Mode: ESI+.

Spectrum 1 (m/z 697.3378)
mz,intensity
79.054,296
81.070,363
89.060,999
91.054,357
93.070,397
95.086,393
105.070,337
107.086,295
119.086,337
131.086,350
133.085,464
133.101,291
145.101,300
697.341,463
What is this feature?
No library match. Candidate ion formulas, none certain: C30H53N2O16+ (score 0.28, explains 100%); C42H49O9+ (score 0.28, explains 100%). By mass alone: 95.086 C7H11+, 93.070 C7H9+, 91.054 C7H7+, 89.060 C4H9O2+, 81.070 C6H9+. Possible markers: 91.054 (benzyl or tropylium), 89.060 (polyethylene glycol unit). tR 6.3 min.

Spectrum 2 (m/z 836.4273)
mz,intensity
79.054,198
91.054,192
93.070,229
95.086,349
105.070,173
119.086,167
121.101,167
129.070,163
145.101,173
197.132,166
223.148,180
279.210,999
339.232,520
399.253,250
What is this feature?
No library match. No confident formula. By mass alone: 145.101 C11H13+, 95.086 C7H11+, 93.070 C7H9+, 91.054 C7H7+, 79.054 C6H7+. Possible markers: 91.054 (benzyl or tropylium). tR 6.3 min.

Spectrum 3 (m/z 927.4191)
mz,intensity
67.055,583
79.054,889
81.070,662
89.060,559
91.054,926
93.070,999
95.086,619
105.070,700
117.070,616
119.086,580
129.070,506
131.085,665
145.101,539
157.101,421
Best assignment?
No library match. No confident formula. By mass alone: 131.085 C10H11+, 105.070 C8H9+, 93.070 C7H9+, 91.054 C7H7+, 79.054 C6H7+. Possible markers: 91.054 (benzyl or tropylium). tR 6.3 min.

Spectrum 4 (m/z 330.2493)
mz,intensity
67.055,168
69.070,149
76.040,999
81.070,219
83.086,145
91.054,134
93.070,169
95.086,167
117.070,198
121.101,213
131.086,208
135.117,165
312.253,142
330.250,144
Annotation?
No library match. No confident formula. By mass alone: 121.101 C9H13+, 117.070 C9H9+, 93.070 C7H9+, 81.070 C6H9+, 76.040 C2H6NO2+. tR 6.4 min.

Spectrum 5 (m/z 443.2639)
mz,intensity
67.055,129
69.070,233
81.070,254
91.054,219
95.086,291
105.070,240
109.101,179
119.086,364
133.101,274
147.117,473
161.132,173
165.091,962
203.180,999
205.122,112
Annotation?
Likely formula C23H38O8 ([M+H]+, ion C23H39O8+). (p = 0.77). tR 6.4 min.
Candidates for C23H38O8 [M+H]+, with the chance of each: Cochliobolin E, CC(=O)OCC1C2C(COC3OC(CO)C(O)C(O)C3O)=C(C)C1(C)CCC2C(C)C 0.20 | none of these 0.80

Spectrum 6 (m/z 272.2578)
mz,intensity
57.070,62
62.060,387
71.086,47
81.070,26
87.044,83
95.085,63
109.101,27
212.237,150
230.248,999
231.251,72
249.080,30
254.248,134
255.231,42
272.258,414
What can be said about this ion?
Assigned ions: 230.248 C14H32NO+, 62.060 C2H8NO+. Likely Myristoyl Ethanolamide, CCCCCCCCCCCCCC(=O)NCCO or a close isomer (C16H33NO2, [M+H]+). Likely class: Organonitrogen compounds. (p = 0.71). tR 6.4 min.
Candidates for C16H33NO2 [M+H]+, with the chance of each: Myristoyl Ethanolamide, CCCCCCCCCCCCCC(=O)NCCO 0.47 | none of these 0.53

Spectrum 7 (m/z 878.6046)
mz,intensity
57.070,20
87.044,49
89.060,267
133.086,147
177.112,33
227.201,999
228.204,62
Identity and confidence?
Likely CCCCCCCCCCCC(=O)OCCOCCOCCOCCOCCOCCOCCOCCOCCOCCOCCOCCOCCOCCOCCO or a close isomer (C42H84O17, [M+NH4]+). Likely class: Fatty Acyls. (p = 0.75). tR 6.5 min.
Candidates for C42H84O17 [M+NH4]+, with the chance of each: CCCCCCCCCCCC(=O)OCCOCCOCCOCCOCCOCCOCCOCCOCCOCCOCCOCCOCCOCCOCCO 0.75 | none of these 0.25

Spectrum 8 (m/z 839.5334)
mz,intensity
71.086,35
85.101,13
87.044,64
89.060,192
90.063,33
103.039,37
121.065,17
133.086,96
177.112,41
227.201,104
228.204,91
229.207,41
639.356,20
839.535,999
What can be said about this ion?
Tentatively CCCCCCCCCCCC(=O)OCCOCCOCCOCCOCCOCCOCCOCCOCCOCCOCCOCCOCCOCCO or a related isomer (C40H80O16, [M+Na]+). (p = 0.58). tR 6.5 min.
Candidates for C40H80O16 [M+Na]+, with the chance of each: CCCCCCCCCCCC(=O)OCCOCCOCCOCCOCCOCCOCCOCCOCCOCCOCCOCCOCCOCCO 0.58 | none of these 0.42

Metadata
Species: Homo sapiens
Mass spectrometer: Q Exactive
Study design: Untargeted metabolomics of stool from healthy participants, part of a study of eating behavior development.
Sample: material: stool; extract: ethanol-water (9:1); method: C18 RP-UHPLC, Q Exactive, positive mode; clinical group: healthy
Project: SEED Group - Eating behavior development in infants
Keywords: Metabolomics
